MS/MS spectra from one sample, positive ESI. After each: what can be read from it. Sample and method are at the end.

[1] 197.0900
• 121.0283 — 1000 = C7H5O2+ (loss of C2H8N2O)
• 151.0864 — 613 = C8H11N2O+ (loss of CH2O2)
• 197.0920 — 371 = C9H13N2O3+ precursor
• 134.0963 — 237
• 136.0756 — 168 = C8H10NO+ (loss of CH3NO2)
• 122.0316 — 166
• 109.0760 — 160 = C6H9N2+ (loss of C3H4O3)
• 85.0284 — 102 = C4H5O2+ (loss of C5H8N2O)
• 179.0815 — 82 = C9H11N2O2+ (loss of H2O)
• 84.0808 — 75 = C5H10N+ (loss of C4H3NO3)
• 123.0915 — 69 = C7H11N2+ (loss of C2H2O3)
• 111.0440 — 52 = C6H7O2+ (loss of C3H6N2O)
• 154.0861 — 52 = C8H12NO2+ (loss of HNCO)
• 127.0390 — 49 = C6H7O3+ (loss of C3H6N2)
Interpretation: C9H13N2O3+; most likely C9H12N2O3 as [M+H]+. No structure assigned. tR 54 s.

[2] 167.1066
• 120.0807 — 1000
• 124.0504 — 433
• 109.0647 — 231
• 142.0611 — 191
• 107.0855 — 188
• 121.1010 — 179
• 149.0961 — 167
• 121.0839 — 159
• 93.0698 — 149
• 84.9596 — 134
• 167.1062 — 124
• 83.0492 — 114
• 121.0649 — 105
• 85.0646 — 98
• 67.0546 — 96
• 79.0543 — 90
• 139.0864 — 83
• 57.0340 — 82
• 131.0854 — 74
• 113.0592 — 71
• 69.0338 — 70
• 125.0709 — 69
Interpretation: Mass differences fit H2O to 149.0961, CH2O2 to 121.1010, C2H6O to 121.0649, C2H4O2 to 107.0855. Low-mass fragments fit 149.0961 C10H13O+, 139.0864 C7H11N2O+, 125.0709 C6H9N2O+, 124.0504 C5H6N3O+, 121.1010 C9H13+, 121.0649 C8H9O+, 120.0807 C8H10N+, 109.0647 C7H9O+, 107.0855 C8H11+, 93.0698 C7H9+, 85.0646 C5H9O+, 83.0492 C5H7O+, 79.0543 C6H7+, 69.0338 C4H5O+, 67.0546 C5H7+, 57.0340 C3H5O+. Often a marker: 120.0807 (phenylalanine immonium); isomers are possible. No formula scored well. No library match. tR 57 s.

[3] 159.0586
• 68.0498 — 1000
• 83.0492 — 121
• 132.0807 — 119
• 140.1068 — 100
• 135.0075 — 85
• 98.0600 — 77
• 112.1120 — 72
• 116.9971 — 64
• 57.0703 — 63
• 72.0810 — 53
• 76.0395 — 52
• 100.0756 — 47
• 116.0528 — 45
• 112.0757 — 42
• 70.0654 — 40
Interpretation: Low-mass fragments fit 98.0600 C5H8NO+, 83.0492 C5H7O+, 72.0810 C4H10N+, 68.0498 C4H6N+, 57.0703 C4H9+. Ranked ion formulas (unconfirmed): C6H11N2OS+ 0.24. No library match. tR 60 s.

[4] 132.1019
• 86.0964 — 1000 = C5H12N+ (loss of CH2O2)
• 90.0549 — 154 = C3H8NO2+ (loss of C3H6)
• 114.0549 — 96
• 86.0601 — 90 = C4H8NO+ (loss of C2H6O)
• 132.1017 — 89 = C6H14NO2+ precursor
• 72.0446 — 84 = C3H6NO+ (loss of C3H8O)
• 69.0337 — 74 = C4H5O+ (loss of C2H9NO)
• 104.0494 — 73
• 105.0699 — 73
• 87.0440 — 73 = C4H7O2+ (loss of C2H7N)
• 97.0284 — 69
• 69.0702 — 56 = C5H9+ (loss of CH5NO2)
• 61.0400 — 56
• 77.0129 — 55
• 114.0913 — 52 = C6H12NO+ (loss of H2O)
Interpretation: C6H14NO2+; most likely C6H13NO2 as [M+H]+. No structure assigned. tR 60 s.

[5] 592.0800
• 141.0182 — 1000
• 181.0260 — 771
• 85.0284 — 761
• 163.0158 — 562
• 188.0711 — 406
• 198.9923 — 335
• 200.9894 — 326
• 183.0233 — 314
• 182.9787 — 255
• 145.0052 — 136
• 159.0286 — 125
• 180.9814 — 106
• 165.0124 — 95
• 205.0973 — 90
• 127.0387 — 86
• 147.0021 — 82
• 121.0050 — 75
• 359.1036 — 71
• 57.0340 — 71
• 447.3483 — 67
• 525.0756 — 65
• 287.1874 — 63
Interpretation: Low-mass fragments fit 141.0182 C6H5O4+, 127.0387 C6H7O3+, 85.0284 C4H5O2+, 57.0340 C3H5O+. No formula scored well. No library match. tR 62 s.

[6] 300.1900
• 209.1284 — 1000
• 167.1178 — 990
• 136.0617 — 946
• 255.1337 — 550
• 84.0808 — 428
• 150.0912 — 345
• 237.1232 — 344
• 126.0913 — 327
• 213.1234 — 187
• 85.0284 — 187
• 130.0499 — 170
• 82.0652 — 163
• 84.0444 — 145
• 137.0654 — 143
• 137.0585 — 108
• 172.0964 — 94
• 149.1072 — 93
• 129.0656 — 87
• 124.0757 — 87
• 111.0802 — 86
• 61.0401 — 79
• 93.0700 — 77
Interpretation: Low-mass fragments fit 167.1178 C9H15N2O+, 150.0912 C9H12NO+, 149.1072 C9H13N2+, 136.0617 C5H6N5+, 130.0499 C5H8NO3+, 129.0656 C5H9N2O2+, 126.0913 C7H12NO+, 124.0757 C7H10NO+, 111.0802 C7H11O+, 93.0700 C7H9+, 85.0284 C4H5O2+, 84.0808 C5H10N+, 84.0444 C4H6NO+, 82.0652 C5H8N+. Often a marker: 136.0617 (protonated adenine), 84.0808 (lysine or pipecolate immonium); isomers are possible. No formula scored well. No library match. tR 63 s.

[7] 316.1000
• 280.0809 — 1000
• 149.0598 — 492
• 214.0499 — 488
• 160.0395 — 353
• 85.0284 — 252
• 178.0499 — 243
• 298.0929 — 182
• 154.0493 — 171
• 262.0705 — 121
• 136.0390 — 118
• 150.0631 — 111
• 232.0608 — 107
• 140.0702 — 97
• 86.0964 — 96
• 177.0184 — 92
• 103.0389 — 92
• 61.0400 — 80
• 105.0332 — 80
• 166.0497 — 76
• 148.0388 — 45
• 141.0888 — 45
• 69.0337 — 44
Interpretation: Low-mass fragments fit 103.0389 C4H7O3+, 86.0964 C5H12N+, 85.0284 C4H5O2+. No formula scored well. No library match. tR 64 s.

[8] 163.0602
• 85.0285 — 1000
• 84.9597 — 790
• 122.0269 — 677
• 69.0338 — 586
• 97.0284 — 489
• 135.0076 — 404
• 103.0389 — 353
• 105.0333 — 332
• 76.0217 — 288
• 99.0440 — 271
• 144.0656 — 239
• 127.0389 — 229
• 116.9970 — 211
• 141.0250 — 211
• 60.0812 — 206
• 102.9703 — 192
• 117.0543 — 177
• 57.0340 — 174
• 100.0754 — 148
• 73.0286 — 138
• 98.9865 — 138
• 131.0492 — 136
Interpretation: Mass differences fit 2 H2O to 127.0389, CH2O2 to 117.0543, C2H4O2 to 103.0389, CH2O2 + H2O to 99.0440. Low-mass fragments fit 117.0543 C5H9O3+, 103.0389 C4H7O3+, 99.0440 C5H7O2+, 97.0284 C5H5O2+, 85.0285 C4H5O2+, 73.0286 C3H5O2+, 69.0338 C4H5O+, 57.0340 C3H5O+. Often a marker: 85.0285 (the acylcarnitine marker); isomers are possible. No formula scored well. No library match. tR 64 s.

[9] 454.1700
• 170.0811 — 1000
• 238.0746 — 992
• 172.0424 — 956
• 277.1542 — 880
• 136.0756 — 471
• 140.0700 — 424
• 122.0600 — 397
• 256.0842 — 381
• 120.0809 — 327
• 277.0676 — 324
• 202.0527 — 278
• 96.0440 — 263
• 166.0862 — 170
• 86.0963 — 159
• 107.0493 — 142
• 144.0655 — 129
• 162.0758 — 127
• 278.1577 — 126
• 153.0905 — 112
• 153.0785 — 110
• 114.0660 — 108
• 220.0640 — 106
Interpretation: Low-mass fragments fit 170.0811 C8H12NO3+, 144.0655 C6H10NO3+, 136.0756 C8H10NO+, 122.0600 C7H8NO+, 120.0809 C8H10N+, 114.0660 C4H8N3O+, 107.0493 C7H7O+, 86.0963 C5H12N+. Often a marker: 136.0756 (tyrosine immonium), 120.0809 (phenylalanine immonium), 86.0963 (leucine or isoleucine immonium); isomers are possible. No formula scored well. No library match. tR 66 s.

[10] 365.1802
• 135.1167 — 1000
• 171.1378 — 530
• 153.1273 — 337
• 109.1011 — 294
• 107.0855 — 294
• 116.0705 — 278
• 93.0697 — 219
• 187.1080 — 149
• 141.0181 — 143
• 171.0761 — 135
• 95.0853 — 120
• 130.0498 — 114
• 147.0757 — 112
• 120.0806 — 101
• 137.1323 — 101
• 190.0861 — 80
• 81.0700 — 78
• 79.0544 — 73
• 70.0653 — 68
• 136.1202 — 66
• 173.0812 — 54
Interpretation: Low-mass fragments fit 171.1378 C10H19O2+, 171.0761 C7H11N2O3+, 153.1273 C10H17O+, 147.0757 C5H11N2O3+, 137.1323 C10H17+, 135.1167 C10H15+, 130.0498 C5H8NO3+, 120.0806 C8H10N+, 116.0705 C5H10NO2+, 109.1011 C8H13+, 107.0855 C8H11+, 95.0853 C7H11+, 93.0697 C7H9+, 81.0700 C6H9+, 79.0544 C6H7+, 70.0653 C4H8N+. No formula scored well. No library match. tR 68 s.

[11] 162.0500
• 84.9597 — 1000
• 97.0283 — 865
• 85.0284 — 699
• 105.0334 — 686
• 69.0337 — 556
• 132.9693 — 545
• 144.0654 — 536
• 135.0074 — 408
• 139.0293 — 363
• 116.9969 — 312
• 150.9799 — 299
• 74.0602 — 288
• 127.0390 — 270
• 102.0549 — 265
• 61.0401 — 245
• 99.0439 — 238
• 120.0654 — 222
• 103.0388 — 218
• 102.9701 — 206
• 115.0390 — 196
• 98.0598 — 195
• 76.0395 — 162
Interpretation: Low-mass fragments fit 76.0395 C2H6NO2+. No formula scored well. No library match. tR 68 s.

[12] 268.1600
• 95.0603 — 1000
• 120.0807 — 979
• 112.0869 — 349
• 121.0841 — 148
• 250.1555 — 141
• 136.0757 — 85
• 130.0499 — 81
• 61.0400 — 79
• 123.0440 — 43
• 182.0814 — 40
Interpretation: Low-mass fragments fit 112.0869 C5H10N3+, 95.0603 C5H7N2+. No formula scored well. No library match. tR 69 s.

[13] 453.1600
• 277.1538 — 1000 = C15H21N2O3+ (loss of C4H4N2O6)
• 136.0755 — 605 = C8H10NO+
• 120.0805 — 439 = C8H10N+
• 166.0863 — 372 = C9H12NO2+
• 277.0685 — 362 = C12H11N3O5+•
• 173.0556 — 292 = C6H9N2O4+
• 238.0736 — 241 = C14H10N2O2+•
• 172.0426 — 222
• 145.0606 — 207 = C5H9N2O3+
• 288.0818 — 207 = C10H14N3O7+ (loss of C9H11NO2)
• 190.0493 — 200 = C10H8NO3+
• 281.1130 — 193 = C13H17N2O5+ (loss of C6H8N2O4)
• 86.0963 — 167 = C5H12N+
• 85.0284 — 158 = C4H5O2+
• 107.0490 — 158 = C7H7O+
• 141.0180 — 146 = C6H5O4+
• 160.0755 — 143 = C10H10NO+
• 249.1599 — 142 = C14H21N2O2+
• 114.0663 — 137 = C4H8N3O+
• 199.0968 — 131
• 170.0818 — 119 = C8H12NO3+
• 70.0289 — 84 = C3H4NO+
Interpretation: Best ion formula, uncertain: C19H25N4O9+. This scan alone may not settle the call. tR 71 s.

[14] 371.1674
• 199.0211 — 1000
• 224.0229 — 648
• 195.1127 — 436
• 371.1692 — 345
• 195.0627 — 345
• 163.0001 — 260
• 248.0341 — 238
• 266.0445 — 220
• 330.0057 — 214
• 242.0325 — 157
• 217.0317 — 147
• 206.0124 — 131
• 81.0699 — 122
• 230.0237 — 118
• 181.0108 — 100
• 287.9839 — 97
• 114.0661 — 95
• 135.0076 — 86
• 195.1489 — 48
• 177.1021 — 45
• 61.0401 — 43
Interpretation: Best ion formula, uncertain: C16H28NaO8+. tR 71 s.

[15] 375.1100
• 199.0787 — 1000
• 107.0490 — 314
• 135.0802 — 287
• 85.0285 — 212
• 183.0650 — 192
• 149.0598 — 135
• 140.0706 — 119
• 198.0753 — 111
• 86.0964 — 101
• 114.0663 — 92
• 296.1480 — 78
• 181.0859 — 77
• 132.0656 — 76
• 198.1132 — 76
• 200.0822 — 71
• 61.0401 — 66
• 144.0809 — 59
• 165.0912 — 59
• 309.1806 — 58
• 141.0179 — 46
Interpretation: Mass differences fit C6H8O6 to 199.0787. Low-mass fragments fit 144.0809 C10H10N+, 140.0706 C7H10NO2+, 135.0802 C9H11O+, 132.0656 C5H10NO3+, 114.0663 C4H8N3O+, 107.0490 C7H7O+, 86.0964 C5H12N+, 85.0285 C4H5O2+. No formula scored well. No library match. tR 74 s.

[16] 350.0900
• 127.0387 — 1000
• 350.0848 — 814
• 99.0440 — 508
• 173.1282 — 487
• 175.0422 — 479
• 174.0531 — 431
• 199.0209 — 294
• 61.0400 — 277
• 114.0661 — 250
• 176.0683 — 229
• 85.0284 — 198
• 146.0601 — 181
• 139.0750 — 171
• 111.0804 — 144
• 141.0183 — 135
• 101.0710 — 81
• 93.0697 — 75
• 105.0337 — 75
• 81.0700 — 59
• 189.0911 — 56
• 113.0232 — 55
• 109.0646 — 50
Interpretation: Low-mass fragments fit 141.0183 C6H5O4+, 127.0387 C6H7O3+, 114.0661 C4H8N3O+, 113.0232 C5H5O3+, 111.0804 C7H11O+, 101.0710 C4H9N2O+, 99.0440 C5H7O2+, 93.0697 C7H9+, 85.0284 C4H5O2+, 81.0700 C6H9+. No formula scored well. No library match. tR 82 s.

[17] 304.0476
• 244.0271 — 1000 = C9H10NO5S+ (loss of C2H4O2)
• 286.0374 — 585 = C11H12NO6S+ (loss of H2O)
• 268.0269 — 472 = C11H10NO5S+ (loss of 2 H2O)
• 85.0284 — 284 = C4H5O2+
• 240.0323 — 275 = C10H10NO4S+ (loss of CH2O2 + H2O)
• 202.0166 — 263 = C7H8NO4S+ (loss of C4H6O3)
• 184.0062 — 175 = C7H6NO3S+ (loss of C4H8O4)
• 304.0478 — 155 = C11H14NO7S+ precursor
• 198.0217 — 142 = C8H8NO3S+ (loss of C3H6O4)
• 127.0388 — 96 = C6H7O3+ (loss of C5H7NO4S)
• 245.1019 — 94
• 156.0112 — 76 = C6H6NO2S+ (loss of C5H8O5)
• 199.0963 — 68
• 245.0300 — 58
• 144.0808 — 55 = C10H10N+ (loss of CH4O7S)
• 115.0754 — 51 = C6H11O2+ (loss of C5H3NO5S)
• 164.0343 — 51 = C8H6NO3+ (loss of C3H8O4S)
• 60.0812 — 47 = C3H10N+
Interpretation: C11H14NO7S+; most likely C11H13NO7S as [M+H]+. No structure assigned. tR 83 s.

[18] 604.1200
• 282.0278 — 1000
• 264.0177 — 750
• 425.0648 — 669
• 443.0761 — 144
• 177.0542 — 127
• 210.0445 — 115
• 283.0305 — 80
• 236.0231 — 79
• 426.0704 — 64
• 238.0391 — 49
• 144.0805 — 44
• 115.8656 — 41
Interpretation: Ranked ion formulas (unconfirmed): C32H23NNaO10+ 0.11. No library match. tR 87 s.

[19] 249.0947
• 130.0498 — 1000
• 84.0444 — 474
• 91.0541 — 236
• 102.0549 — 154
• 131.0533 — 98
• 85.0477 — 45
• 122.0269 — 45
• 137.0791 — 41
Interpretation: Best ion formula, uncertain: C13H14NO4+. The selected precursor is its M+1 isotope peak. tR 89 s.

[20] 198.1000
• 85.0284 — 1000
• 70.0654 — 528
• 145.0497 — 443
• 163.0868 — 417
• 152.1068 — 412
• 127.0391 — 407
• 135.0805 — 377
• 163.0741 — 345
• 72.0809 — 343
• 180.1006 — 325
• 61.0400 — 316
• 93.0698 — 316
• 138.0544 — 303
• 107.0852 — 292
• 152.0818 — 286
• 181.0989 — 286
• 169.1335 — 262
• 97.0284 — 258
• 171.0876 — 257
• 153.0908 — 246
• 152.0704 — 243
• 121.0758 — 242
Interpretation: Low-mass fragments fit 171.0876 C6H11N4O2+, 152.1068 C9H14NO+, 152.0818 C7H10N3O+, 152.0704 C8H10NO2+, 135.0805 C9H11O+, 127.0391 C6H7O3+, 121.0758 C7H9N2+, 107.0852 C8H11+, 93.0698 C7H9+, 72.0809 C4H10N+, 70.0654 C4H8N+. Often a marker: 70.0654 (proline immonium); isomers are possible. No formula scored well. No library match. tR 102 s.

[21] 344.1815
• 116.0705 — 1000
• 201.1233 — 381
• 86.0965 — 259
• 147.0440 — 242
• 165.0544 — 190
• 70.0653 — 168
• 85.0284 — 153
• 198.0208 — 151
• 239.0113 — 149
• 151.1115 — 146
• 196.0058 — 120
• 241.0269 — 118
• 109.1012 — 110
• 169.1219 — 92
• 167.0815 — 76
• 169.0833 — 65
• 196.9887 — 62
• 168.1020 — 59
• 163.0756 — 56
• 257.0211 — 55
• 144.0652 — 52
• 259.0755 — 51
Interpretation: Low-mass fragments fit 167.0815 C8H11N2O2+, 151.1115 C10H15O+, 144.0652 C6H10NO3+, 116.0705 C5H10NO2+, 109.1012 C8H13+, 86.0965 C5H12N+, 85.0284 C4H5O2+, 70.0653 C4H8N+. Often a marker: 86.0965 (leucine or isoleucine immonium), 70.0653 (proline immonium); isomers are possible. Ranked ion formulas (unconfirmed): C15H26N3O6+ 0.34. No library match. tR 104 s.

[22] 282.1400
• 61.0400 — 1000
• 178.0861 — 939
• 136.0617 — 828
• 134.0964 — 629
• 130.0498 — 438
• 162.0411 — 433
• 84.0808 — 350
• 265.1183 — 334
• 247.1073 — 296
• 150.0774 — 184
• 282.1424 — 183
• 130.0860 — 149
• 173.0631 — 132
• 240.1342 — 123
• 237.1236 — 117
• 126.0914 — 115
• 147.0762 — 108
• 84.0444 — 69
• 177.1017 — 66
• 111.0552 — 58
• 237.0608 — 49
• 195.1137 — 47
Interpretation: Low-mass fragments fit 150.0774 C6H8N5+, 147.0762 C5H11N2O3+, 136.0617 C5H6N5+, 111.0552 C5H7N2O+. Often a marker: 136.0617 (protonated adenine); isomers are possible. No formula scored well. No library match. tR 105 s.

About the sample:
Species: Homo sapiens
Instrument: Q Exactive
Preparation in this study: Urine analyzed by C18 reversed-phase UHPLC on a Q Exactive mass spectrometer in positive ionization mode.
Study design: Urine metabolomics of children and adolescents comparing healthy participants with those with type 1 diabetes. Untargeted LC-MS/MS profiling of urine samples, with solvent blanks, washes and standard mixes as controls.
This injection: material: urine; method: C18 RP-UHPLC positive mode, Q Exactive; clinical group: type 1 diabetes
Dataset: SEED Grants - - Urine
